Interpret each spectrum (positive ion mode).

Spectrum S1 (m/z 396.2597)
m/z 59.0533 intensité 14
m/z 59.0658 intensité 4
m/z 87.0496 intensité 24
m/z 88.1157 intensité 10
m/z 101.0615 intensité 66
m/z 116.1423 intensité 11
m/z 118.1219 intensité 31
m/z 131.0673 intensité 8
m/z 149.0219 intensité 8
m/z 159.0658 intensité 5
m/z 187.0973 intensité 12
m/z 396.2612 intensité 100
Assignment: Small ions: 118.1219 C6H16NO+, 116.1423 C7H18N+. Elutes at 588 s.

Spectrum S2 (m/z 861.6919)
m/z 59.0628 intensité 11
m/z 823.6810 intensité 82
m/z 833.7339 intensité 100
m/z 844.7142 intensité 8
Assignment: Tentative composition C54H94NaO6+. This ion alone may not settle the call. Elutes at 592 s.

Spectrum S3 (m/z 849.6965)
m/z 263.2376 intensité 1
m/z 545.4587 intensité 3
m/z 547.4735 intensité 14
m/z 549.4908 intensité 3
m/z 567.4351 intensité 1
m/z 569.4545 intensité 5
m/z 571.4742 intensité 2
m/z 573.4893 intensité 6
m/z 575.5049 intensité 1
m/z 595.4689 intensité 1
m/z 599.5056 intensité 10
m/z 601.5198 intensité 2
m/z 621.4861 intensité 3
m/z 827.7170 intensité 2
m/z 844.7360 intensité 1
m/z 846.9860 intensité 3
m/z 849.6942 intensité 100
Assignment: Assigned ions: 599.5056 C39H67O4+, 547.4735 C35H63O4+. Tentative composition C53H94NaO6+. Estimated probability 0.67. Elutes at 594 s.

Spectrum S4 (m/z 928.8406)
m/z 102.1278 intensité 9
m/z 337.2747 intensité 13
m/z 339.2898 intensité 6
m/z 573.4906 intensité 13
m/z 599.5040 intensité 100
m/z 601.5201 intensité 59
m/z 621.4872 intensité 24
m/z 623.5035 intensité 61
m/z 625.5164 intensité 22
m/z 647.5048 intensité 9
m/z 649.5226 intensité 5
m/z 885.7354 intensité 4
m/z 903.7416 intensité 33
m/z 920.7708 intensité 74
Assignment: The ion is C59H110NO6+. This scan alone may not settle the call. Elutes at 598 s.

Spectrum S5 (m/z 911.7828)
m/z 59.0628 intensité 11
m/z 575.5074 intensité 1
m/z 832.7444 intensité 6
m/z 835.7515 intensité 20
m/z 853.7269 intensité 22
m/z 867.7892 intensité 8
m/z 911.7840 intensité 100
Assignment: Precursor loses CO2 to 867.7892. Tentative composition C57H103N2O6+. This ion alone may not settle the call. Estimated probability 0.62. Elutes at 602 s.

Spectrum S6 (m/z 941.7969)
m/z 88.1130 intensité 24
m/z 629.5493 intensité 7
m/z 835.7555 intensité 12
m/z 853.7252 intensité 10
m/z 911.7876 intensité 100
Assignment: Precursor loses CH2O to 911.7876. Assigned ions: 911.7876 C62H103O4+, 835.7555 C56H99O4+. Tentative composition C63H105O5+. Elutes at 603 s.

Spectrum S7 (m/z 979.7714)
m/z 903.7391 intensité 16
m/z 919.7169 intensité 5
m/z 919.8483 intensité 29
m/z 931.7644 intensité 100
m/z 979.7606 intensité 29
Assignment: Tentative composition C63H104NaO6+. This ion alone may not settle the call. Elutes at 619 s.

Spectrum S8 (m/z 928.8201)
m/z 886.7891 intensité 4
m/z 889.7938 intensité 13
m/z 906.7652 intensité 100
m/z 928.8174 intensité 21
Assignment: Tentative composition C59H108NO6+. The selected precursor is its M+2 isotope peak. Elutes at 621 s.

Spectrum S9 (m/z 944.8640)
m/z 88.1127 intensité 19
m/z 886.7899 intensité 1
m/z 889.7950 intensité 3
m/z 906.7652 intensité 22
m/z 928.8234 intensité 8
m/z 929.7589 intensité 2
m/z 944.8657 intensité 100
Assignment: Tentative composition C60H114NO6+. Elutes at 621 s.

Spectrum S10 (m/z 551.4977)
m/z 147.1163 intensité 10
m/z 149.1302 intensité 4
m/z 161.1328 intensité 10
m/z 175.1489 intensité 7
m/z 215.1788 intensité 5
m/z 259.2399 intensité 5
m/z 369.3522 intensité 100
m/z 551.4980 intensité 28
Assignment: Small ions: 161.1328 C12H17+, 147.1163 C11H15+. Elutes at 622 s.

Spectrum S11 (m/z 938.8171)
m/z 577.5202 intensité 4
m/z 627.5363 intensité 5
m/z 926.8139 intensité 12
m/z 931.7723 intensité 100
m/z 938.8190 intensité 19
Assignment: The ion is C60H108NO6+. Much of the strong signal is not assigned to this ion. Elutes at 631 s.

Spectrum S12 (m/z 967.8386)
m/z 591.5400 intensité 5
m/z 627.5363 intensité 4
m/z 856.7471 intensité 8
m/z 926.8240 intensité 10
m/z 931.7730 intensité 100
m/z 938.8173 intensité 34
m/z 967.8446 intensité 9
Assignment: Tentative composition C61H111N2O6+. This ion alone may not settle the call. Much of the strong signal is not assigned to this ion. Elutes at 631 s.

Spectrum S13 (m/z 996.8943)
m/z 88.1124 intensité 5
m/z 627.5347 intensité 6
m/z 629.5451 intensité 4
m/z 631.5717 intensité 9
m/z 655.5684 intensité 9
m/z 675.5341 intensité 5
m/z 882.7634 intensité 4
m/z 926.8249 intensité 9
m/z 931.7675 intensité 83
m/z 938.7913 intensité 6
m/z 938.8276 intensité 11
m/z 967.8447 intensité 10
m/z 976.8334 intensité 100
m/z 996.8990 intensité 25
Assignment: Tentative composition C64H118NO6+. Much of the strong signal is not assigned to this ion. Elutes at 631 s.

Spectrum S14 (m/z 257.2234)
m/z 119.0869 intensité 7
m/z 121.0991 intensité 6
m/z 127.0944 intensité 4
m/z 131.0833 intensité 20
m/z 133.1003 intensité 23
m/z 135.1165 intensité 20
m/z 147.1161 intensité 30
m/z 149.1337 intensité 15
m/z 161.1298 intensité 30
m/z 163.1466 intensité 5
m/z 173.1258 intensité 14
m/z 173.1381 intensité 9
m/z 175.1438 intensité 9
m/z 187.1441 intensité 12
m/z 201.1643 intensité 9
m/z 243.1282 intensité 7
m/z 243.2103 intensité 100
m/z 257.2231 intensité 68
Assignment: Small ions: 135.1165 C10H15+. Elutes at 640 s.

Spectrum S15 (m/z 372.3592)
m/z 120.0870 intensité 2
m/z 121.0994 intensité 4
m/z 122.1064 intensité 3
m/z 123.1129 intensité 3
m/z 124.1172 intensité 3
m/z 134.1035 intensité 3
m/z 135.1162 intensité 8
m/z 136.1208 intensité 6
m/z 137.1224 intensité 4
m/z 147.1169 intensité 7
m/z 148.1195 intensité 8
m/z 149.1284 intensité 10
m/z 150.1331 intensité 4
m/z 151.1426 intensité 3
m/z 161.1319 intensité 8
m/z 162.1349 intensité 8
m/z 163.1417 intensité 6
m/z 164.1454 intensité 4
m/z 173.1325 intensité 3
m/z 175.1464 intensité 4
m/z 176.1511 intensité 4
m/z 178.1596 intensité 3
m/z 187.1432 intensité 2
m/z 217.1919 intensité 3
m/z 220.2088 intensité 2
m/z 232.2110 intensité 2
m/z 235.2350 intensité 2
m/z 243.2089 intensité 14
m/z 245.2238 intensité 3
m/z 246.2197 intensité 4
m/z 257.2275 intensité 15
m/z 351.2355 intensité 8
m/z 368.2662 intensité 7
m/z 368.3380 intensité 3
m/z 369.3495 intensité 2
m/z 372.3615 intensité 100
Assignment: Small ions: 161.1319 C12H17+, 147.1169 C11H15+, 135.1162 C10H15+. Elutes at 640 s.

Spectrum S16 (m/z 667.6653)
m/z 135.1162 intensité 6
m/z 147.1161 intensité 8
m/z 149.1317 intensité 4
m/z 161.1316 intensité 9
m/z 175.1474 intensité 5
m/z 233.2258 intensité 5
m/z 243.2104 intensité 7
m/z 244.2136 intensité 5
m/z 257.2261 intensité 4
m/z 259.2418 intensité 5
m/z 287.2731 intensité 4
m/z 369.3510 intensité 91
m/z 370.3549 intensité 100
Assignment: Small ions: 147.1161 C11H15+, 135.1162 C10H15+. Elutes at 640 s.

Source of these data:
Run type: pooled QC
Method: QTOF positive mode
Study: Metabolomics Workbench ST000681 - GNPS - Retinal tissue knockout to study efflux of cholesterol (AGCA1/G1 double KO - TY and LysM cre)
